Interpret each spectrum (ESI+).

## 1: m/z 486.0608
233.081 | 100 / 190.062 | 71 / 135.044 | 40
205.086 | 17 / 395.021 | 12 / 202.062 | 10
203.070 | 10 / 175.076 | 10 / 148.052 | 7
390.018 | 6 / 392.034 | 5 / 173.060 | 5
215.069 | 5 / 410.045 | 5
Tentative formulas, best first: C21H16N3O9S+ 0.35. RT = 551 s

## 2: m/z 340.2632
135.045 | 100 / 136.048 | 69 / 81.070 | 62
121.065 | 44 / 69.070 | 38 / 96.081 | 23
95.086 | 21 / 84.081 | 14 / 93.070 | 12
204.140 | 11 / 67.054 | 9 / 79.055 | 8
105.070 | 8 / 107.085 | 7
Likely formula C23H33NO ([M+H]+, ion C23H34NO+). (p = 0.91). RT = 554 s.
Structure candidates for C23H33NO [M+H]+, most likely first: CC(C)=CCCC(C)=CCCC(C)=CC=NCCc1ccc(O)cc1 (in silico) 0.14; none of these 0.86
Annotated peaks: 121.065 C8H9O+; 107.085 C8H11+; 105.070 C8H9+; 96.081 C6H10N+; 95.086 C7H11+; 93.070 C7H9+; 84.081 C5H10N+; 81.070 C6H9+; 79.055 C6H7+; 69.070 C5H9+; 67.054 C5H7+

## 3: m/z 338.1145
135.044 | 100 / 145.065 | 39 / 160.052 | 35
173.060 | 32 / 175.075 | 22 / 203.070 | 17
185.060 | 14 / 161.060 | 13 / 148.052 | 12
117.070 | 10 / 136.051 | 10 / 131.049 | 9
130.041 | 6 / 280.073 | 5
Tentative formulas, best first: C16H21NO5P+ 0.48; C18H16N3O4+ 0.47. By mass alone: 117.070 C9H9+. RT = 556 s

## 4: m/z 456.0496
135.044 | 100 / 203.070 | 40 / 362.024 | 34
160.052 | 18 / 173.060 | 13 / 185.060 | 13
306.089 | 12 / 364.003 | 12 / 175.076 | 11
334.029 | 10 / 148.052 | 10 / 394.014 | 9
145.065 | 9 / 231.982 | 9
Reads as calcium adduct ion (CaC18H21O9Cl+). (p = 0.52). RT = 557 s

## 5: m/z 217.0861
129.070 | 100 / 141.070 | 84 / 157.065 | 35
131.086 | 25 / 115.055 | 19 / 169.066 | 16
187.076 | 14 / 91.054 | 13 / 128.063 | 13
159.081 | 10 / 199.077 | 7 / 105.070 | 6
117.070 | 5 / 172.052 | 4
Best ion formula, uncertain: C13H13O3+. The call may need more than this one scan. (p = 0.62). RT = 560 s.
Structure candidates for C13H14O4 [M+H-H2O]+, most likely first: OCC1C(CO)C2c3cc4c(cc3C12)OCO4 0.06; C=C1COCC1C(O)c1ccc2c(c1)OCO2 0.04; C=C1COC(c2ccc3c(c2)OCO3)C1CO 0.03; none of these 0.87
Annotated peaks: 157.065 C11H9O+ loss of C2H4O2; 131.086 C10H11+ loss of C3H2O3; 129.070 C10H9+ loss of C3H4O3; 128.063 C10H8+•; 117.070 C9H9+; 115.055 C9H7+; 105.070 C8H9+; 91.054 C7H7+

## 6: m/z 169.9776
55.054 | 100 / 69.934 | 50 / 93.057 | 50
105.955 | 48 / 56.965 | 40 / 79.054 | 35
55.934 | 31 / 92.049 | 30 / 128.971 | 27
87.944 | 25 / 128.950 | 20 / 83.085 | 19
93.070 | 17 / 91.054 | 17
Unknown. RT = 567 s

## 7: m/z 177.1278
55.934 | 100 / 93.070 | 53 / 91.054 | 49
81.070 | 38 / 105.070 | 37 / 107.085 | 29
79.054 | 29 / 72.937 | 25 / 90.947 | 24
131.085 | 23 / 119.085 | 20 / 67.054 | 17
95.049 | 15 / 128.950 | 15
The ion is C12H17O+. (p = 1.00). RT = 586 s.
Annotated peaks: 131.085 C10H11+ loss of C2H6O; 119.085 C9H11+ loss of C3H6O; 107.085 C8H11+ loss of C4H6O; 105.070 C8H9+ loss of C4H8O; 95.049 C6H7O+ loss of C6H10; 93.070 C7H9+ loss of C5H8O; 91.054 C7H7+ loss of C5H10O; 81.070 C6H9+ loss of C6H8O; 79.054 C6H7+ loss of C6H10O; 67.054 C5H7+

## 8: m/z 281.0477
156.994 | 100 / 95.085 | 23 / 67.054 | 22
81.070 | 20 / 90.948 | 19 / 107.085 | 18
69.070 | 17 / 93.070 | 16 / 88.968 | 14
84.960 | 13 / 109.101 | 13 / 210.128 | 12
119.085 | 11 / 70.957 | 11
Tentative formulas, best first: C13H13O5S+ 0.58. If right, neutral C13H12O5S, [M+H]+. If C13H13O5S+: fragments: 156.994 C6H5O3S+, 119.085 C9H11+, 93.070 C7H9+, 88.968 C2HO2S+, 81.070 C6H9+, 69.070 C5H9+, 67.054 C5H7+. RT = 586 s

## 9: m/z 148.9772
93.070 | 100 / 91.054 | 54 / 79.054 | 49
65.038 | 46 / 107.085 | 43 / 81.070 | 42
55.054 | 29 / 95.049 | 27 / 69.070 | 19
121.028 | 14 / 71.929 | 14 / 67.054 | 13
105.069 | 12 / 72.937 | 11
Unknown. RT = 587 s

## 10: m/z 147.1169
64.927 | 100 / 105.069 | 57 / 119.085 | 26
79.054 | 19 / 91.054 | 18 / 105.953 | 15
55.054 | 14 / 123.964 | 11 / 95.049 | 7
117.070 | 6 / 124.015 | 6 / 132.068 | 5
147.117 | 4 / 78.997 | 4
The ion is C11H15+. (p = 0.98). RT = 604 s.
Annotated peaks: 147.117 C11H15+ precursor; 119.085 C9H11+ loss of C2H4; 117.070 C9H9+ loss of C2H6; 105.069 C8H9+ loss of C3H6; 91.054 C7H7+ loss of C4H8; 79.054 C6H7+ loss of C5H8; 55.054 C4H7+ loss of C7H8

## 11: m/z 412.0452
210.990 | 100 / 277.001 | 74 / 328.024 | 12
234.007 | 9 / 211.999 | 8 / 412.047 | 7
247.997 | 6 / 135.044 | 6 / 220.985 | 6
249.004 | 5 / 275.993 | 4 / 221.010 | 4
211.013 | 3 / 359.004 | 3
Tentative formulas, best first: C15H14N3O9S+ 0.77. If right, neutral C15H13N3O9S, [M+H]+. If C15H14N3O9S+: fragments: 277.001 C9H9O8S+, 247.997 C6H6N3O6S+, 234.007 C7H8NO6S+, 220.985 C5H5N2O6S+, 210.990 C5H7O7S+, 135.044 C8H7O2+. RT = 605 s

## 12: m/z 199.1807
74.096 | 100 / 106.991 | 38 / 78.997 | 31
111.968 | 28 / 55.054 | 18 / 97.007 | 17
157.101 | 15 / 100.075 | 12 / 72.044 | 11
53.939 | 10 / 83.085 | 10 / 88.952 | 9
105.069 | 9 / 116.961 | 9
Likely formula C11H22N2O ([M+H]+, ion C11H23N2O+). Likely class: Organic carbonic acids and derivatives. (p = 0.80). RT = 611 s.
Structure candidates for C11H22N2O [M+H]+, most likely first: 3-cyclohexyl-1,1-diethylurea, CCN(CC)C(=O)NC1CCCCC1 0.10; Cycluron, CN(C)C(=O)NC1CCCCCCC1 0.05; none of these 0.85
Annotated peaks: 105.069 C8H9+ loss of C3H14N2O; 100.075 C5H10NO+ loss of C6H13N; 83.085 C6H11+; 74.096 C4H12N+; 72.044 C3H6NO+; 55.054 C4H7+

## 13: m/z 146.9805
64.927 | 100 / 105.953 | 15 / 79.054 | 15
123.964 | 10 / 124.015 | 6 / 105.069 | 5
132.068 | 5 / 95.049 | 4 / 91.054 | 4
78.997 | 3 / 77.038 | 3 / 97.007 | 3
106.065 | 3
No confident match or formula. RT = 624 s

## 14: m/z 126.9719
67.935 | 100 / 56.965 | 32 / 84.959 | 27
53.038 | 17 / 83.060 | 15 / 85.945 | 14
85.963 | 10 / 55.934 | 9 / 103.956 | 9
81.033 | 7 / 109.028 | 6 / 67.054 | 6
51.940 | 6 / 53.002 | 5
Reads as inorganic or metal-containing ion. (p = 0.80). RT = 650 s

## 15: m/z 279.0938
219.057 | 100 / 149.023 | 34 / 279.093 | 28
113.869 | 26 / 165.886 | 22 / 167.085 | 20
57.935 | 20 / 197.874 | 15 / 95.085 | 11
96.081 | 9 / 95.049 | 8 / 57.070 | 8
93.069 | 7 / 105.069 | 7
Best ion formula, uncertain: C18H16OP+. Some main peaks are unassigned, so the spectrum may be mixed. RT = 659 s

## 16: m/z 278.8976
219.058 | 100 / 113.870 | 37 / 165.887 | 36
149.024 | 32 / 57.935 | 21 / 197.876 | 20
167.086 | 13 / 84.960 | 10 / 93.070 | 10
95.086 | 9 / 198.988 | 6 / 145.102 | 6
Reads as inorganic or metal-containing ion. (p = 0.80). RT = 659 s

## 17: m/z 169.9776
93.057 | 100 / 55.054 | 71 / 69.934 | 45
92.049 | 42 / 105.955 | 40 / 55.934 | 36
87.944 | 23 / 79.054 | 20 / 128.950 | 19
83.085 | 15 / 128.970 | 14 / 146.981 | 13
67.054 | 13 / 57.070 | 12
Unknown. RT = 664 s

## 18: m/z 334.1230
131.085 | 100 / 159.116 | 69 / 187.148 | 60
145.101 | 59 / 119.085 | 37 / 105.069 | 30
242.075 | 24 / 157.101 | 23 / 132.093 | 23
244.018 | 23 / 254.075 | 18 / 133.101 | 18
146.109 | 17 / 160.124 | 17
Tentative formulas, best first: C16H20N3O3S+ 0.21. By mass alone: 159.116 C12H15+, 157.101 C12H13+, 145.101 C11H13+, 133.101 C10H13+, 131.085 C10H11+, 119.085 C9H11+, 105.069 C8H9+. RT = 675 s

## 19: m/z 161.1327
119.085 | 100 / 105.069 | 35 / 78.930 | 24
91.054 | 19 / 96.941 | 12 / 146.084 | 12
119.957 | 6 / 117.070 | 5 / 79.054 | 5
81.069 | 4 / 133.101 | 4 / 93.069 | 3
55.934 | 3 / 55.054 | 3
Best ion formula, uncertain: C12H17+. (p = 0.82). RT = 675 s.
Structure candidates for C12H18O [M+H-H2O]+, most likely first: 1-ethenyl-2-methyl-5-prop-1-en-2-ylcyclohex-2-en-1-ol, C=CC1(O)CC(C(=C)C)CC=C1C 0.13; CC1(C)C2CC=C(C3(O)CC3)C1C2 0.12; 3-(6,6-dimethyl-2-bicyclo[3.1.1]hept-2-enyl)prop-2-en-1-ol, CC1(C)C2CC=C(C=CCO)C1C2 0.03; none of these 0.72
Annotated peaks: 133.101 C10H13+ loss of C2H4; 119.085 C9H11+ loss of C3H6; 117.070 C9H9+ loss of C3H8; 105.069 C8H9+ loss of C4H8; 91.054 C7H7+ loss of C5H10; 81.069 C6H9+ loss of C6H8; 79.054 C6H7+ loss of C6H10

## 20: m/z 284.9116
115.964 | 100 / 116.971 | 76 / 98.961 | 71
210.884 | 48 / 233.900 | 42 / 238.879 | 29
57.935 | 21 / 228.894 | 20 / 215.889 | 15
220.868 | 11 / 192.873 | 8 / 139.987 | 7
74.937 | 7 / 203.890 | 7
Reads as inorganic or metal-containing ion. (p = 0.80). RT = 695 s

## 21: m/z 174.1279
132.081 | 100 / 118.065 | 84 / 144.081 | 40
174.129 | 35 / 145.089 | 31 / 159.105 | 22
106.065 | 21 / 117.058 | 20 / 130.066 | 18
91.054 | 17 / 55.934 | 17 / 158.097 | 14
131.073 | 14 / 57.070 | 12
Likely formula C12H15N ([M+H]+, ion C12H16N+). (p = 0.79). RT = 735 s.
Structure candidates for C12H15N [M+H]+, most likely first: 2,2,4-Trimethyl-1,2-dihydroquinoline, CC1=CC(C)(C)Nc2ccccc21 0.45; 2,2,3-trimethyl-1H-quinoline, CC1=Cc2ccccc2NC1(C)C 0.06; none of these 0.49
Annotated peaks: 174.129 C12H16N+ precursor; 145.089 C10H11N+•; 144.081 C10H10N+ loss of C2H6; 132.081 C9H10N+ loss of C3H6; 131.073 C9H9N+•; 130.066 C9H8N+ loss of C3H8; 118.065 C8H8N+ loss of C4H8; 117.058 C8H7N+•; 106.065 C7H8N+ loss of C5H8; 91.054 C7H7+ loss of C5H9N; 57.070 C4H9+

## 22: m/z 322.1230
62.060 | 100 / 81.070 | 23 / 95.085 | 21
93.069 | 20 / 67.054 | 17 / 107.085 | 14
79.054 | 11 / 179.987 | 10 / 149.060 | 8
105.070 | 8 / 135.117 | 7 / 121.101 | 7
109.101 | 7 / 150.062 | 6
Tentative formulas, best first: C15H20N3O3S+ 0.12. By mass alone: 135.117 C10H15+, 121.101 C9H13+, 109.101 C8H13+, 107.085 C8H11+, 105.070 C8H9+, 95.085 C7H11+, 93.069 C7H9+, 81.070 C6H9+, 79.054 C6H7+, 67.054 C5H7+, 62.060 C2H8NO+. RT = 748 s

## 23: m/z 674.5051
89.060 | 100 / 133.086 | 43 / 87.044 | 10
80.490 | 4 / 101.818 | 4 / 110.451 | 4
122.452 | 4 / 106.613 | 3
Likely formula C33H68O12 ([M+NH4]+, ion C33H72NO12+). (p = 0.75). RT = 763 s.
Structure candidates for C33H68O12 [M+NH4]+, most likely first: CCCCCCCCCCCOCCOCCOCCOCCOCCOCCOCCOCCOCCOCCOCCO 0.12; CCCCCCOCCOCCOCCOCCOCCOCCOCCOCCOCCOCCOCCOCCCCC 0.04; none of these 0.84
Annotated peaks: 133.086 C6H13O3+; 89.060 C4H9O2+; 87.044 C4H7O2+

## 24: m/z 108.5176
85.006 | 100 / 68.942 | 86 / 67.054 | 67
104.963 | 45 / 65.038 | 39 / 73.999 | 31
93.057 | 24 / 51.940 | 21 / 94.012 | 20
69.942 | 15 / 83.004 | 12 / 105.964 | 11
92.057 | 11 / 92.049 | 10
Unknown. RT = 768 s

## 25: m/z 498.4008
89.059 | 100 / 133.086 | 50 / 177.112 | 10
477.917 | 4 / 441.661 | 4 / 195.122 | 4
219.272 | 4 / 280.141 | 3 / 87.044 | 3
Tentatively CCCCCCCCCCCOCCOCCOCCOCCOCCOCCOCCO or a related isomer (C25H52O8, [M+NH4]+). Likely class: Organooxygen compounds. (p = 0.66). RT = 769 s.
Structure candidates for C25H52O8 [M+NH4]+, most likely first: CCCCCCCCCCCOCCOCCOCCOCCOCCOCCOCCO 0.66; none of these 0.34
Annotated peaks: 177.112 C8H17O4+; 133.086 C6H13O3+; 89.059 C4H9O2+

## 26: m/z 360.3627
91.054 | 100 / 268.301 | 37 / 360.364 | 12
Likely Cetalkonium, CCCCCCCCCCCCCCCC[N+](C)(C)Cc1ccccc1 or a close isomer (C25H46N, [M]+). Likely class: Benzene and substituted derivatives. (p = 0.71). RT = 772 s.
Structure candidates for C25H46N [M]+, most likely first: Cetalkonium, CCCCCCCCCCCCCCCC[N+](C)(C)Cc1ccccc1 0.71; benzyl(trihexyl)azanium, CCCCCC[N+](CCCCCC)(CCCCCC)Cc1ccccc1 0.03; none of these 0.26
Annotated peaks: 360.364 C25H46N+ precursor; 91.054 C7H7+

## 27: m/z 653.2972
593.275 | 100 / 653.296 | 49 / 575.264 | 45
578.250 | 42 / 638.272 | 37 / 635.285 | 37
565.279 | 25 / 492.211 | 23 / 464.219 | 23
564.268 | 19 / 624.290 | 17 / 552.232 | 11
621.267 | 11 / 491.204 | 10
Best ion formula, uncertain: C37H41N4O7+. (p = 0.59). RT = 783 s.
Annotated peaks: 653.296 C37H41N4O7+ precursor; 638.272 C36H38N4O7+•; 635.285 C37H39N4O6+ loss of H2O; 624.290 C36H40N4O6+•; 621.267 C36H37N4O6+ loss of CH4O; 593.275 C35H37N4O5+ loss of C2H4O2; 575.264 C35H35N4O4+ loss of C2H6O3; 565.279 C34H37N4O4+ loss of C3H4O3; 564.268 C31H38N3O7+ loss of C6H3N; 492.211 C27H30N3O6+; 491.204 C29H31O7+

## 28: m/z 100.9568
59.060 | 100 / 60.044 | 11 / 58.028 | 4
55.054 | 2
No confident match or formula. RT = 789 s

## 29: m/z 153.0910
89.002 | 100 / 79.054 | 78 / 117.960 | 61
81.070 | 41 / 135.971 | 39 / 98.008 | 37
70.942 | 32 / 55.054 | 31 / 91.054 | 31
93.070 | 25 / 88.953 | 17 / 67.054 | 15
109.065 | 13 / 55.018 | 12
The ion is C9H13O2+. Some main peaks are unassigned, so the spectrum may be mixed. RT = 794 s

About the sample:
Sample origin: Piper nigrum
Study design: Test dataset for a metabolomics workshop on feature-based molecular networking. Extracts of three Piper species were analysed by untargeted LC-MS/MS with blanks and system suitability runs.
Preparation in this study: Plant extracts analysed by untargeted LC-MS/MS on an Orbitrap ID-X; injection volume 1 uL for samples, 10 uL for blanks.
Method: Orbitrap ID-X, LC-MS/MS
Study: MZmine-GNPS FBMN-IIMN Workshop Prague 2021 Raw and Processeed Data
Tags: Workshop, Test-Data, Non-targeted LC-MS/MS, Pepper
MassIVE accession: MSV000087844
